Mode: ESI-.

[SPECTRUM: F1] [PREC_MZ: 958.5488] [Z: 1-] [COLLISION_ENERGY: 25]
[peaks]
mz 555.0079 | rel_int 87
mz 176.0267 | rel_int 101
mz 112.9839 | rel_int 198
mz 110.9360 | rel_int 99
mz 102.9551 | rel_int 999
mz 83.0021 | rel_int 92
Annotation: Tentative composition C52H80NO15-. Some main peaks are unassigned, so the spectrum may be mixed. Eluted at 11.4 min.

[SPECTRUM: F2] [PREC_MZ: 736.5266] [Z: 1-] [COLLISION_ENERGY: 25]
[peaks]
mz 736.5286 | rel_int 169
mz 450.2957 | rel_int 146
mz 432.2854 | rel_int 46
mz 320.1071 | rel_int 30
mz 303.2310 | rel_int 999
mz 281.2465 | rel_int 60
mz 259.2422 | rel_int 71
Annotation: Tentative composition C42H75NO7P-. Eluted at 10.5 min.

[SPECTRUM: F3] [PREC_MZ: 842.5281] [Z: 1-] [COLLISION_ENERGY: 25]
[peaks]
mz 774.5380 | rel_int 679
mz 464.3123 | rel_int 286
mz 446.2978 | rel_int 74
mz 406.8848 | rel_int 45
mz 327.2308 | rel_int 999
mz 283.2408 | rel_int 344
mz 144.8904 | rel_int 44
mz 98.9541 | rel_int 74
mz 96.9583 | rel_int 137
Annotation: Probably PE O-40:7, C45H78NO7P, as [M-H+HCOONa]-. This ion alone may not settle the call. Eluted at 10.8 min.

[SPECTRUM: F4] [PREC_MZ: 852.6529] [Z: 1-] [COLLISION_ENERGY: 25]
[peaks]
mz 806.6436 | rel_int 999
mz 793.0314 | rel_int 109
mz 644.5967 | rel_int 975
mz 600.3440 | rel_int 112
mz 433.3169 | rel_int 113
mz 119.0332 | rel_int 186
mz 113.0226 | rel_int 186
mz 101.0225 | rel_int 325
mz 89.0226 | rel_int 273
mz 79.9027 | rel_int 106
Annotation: Likely formula C48H89NO8 ([M+HCOO]-, ion C49H90NO10-). Eluted at 11.8 min.

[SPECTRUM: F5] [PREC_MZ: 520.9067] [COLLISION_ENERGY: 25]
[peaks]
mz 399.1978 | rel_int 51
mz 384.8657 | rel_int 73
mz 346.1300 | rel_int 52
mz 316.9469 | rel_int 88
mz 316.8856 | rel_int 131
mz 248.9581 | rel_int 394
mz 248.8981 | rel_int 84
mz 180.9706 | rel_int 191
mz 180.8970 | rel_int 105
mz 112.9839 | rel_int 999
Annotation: Reads as inorganic or metal-containing ion. Eluted at 11.7 min.

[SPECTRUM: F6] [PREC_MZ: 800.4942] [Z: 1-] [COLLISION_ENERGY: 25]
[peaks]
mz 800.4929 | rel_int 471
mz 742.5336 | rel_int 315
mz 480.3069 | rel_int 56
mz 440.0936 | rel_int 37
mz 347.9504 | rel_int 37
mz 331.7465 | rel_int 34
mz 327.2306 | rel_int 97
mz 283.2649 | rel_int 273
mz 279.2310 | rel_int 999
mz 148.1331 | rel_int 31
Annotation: A weak lead: PE 38:5, C43H76NO8P, [M+Cl]-. This ion alone may not settle the call. Eluted at 10.7 min.

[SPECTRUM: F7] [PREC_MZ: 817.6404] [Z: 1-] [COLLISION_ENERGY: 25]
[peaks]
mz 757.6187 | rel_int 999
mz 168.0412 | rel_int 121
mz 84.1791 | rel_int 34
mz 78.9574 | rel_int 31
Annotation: Mass differences fit C2H4O2 to 757.6187. Lipid SM 39:1;O2 (C44H89N2O6P, [M+HCOO]-); chains and positions are not fixed. Eluted at 11.9 min.

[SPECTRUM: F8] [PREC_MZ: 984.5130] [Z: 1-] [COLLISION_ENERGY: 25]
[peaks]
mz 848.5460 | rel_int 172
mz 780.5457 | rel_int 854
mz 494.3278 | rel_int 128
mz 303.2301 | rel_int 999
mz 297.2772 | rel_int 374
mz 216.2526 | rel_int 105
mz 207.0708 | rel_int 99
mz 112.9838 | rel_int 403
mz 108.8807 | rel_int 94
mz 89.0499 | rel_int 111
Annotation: [M+CH3COO]- of C47H75NO17; a weak lead is Nystatin, CC1C=CC=CCCC=CC=CC=CC=CC(OC2OC(C)C(O)C(N)C2O)CC2OC(O)(CC(O)C(O)CCC(O)CC(O)CC(O)CC(=O)OC(C)C(C)C1O)CC(O)C2C(=O)O or something close to it. Eluted at 11.2 min.

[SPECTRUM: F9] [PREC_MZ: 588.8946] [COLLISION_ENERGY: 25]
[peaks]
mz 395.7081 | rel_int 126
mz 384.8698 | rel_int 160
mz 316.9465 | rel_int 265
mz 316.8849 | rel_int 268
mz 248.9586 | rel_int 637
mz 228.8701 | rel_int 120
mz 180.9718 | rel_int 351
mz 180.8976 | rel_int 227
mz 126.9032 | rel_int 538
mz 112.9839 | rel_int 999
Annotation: Reads as inorganic or metal-containing ion. Eluted at 11.5 min.

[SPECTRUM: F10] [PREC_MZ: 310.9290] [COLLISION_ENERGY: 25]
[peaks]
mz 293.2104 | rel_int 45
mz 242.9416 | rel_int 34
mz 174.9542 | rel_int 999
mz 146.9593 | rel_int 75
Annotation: Reads as inorganic or metal-containing ion. Eluted at 10.9 min.

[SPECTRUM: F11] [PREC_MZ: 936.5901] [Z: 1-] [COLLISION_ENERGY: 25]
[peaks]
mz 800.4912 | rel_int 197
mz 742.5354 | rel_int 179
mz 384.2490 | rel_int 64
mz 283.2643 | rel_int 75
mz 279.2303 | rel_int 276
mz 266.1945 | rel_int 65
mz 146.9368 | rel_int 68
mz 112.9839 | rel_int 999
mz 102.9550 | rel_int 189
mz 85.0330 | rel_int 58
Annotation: Tentative composition C49H88NNaO12P-. This ion alone may not settle the call. Eluted at 10.8 min.

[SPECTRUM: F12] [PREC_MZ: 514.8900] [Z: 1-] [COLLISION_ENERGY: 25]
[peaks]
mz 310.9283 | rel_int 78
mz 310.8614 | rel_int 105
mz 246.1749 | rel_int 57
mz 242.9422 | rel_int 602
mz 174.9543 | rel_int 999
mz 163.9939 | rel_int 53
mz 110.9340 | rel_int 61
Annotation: Reads as inorganic or metal-containing ion. Eluted at 11.6 min.

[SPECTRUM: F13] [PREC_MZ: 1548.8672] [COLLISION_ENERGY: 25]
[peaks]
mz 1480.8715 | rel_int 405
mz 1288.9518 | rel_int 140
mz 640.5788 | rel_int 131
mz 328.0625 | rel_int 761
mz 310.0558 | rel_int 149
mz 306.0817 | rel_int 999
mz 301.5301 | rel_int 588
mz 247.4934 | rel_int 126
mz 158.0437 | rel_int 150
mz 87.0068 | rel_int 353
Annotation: [M-H+HCOONa]- of C73H131N3O27; a weak lead is CCCCCCCCC=CCCCCCCCCCCCCCC(=O)NC(COC1OC(CO)C(OC2OC(CO)C(OC3OC(CO)C(O)C(O)C3NC(C)=O)C(OC3(C(=O)O)CC(O)C(NC(=O)CO)C(C(O)C(O)CO)O3)C2O)C(O)C1O)C(O)C=CCCCCCCCCCCCCC or something close to it. This ion alone may not settle the call. Eluted at 10.7 min.

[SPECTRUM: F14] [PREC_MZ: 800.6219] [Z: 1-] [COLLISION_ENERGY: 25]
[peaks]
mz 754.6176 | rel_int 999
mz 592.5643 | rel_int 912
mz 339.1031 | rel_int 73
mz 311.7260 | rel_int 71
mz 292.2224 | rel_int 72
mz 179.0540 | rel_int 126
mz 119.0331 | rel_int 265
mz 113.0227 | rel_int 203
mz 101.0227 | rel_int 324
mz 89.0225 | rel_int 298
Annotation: Composition C45H86NO10-; not identified further. Eluted at 11.7 min.

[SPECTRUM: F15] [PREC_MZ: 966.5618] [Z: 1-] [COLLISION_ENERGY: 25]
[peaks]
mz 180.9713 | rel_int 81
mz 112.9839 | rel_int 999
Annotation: Tentative composition C49H86NNaO14P-. This ion alone may not settle the call. Eluted at 10.4 min.

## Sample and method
Organism or sample type: Mus musculus
Acquired on: Thermo Q Exactive Plus Orbitrap
Study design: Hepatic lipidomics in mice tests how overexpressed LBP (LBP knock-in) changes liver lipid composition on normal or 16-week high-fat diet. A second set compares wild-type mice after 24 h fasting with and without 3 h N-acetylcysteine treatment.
Genotype: LBP overexpression knock-in (LBP KI/KI)
Treatment: normal diet
Material: liver
Method: negative mode, reversed phase C18
Time: 16 weeks
Dataset: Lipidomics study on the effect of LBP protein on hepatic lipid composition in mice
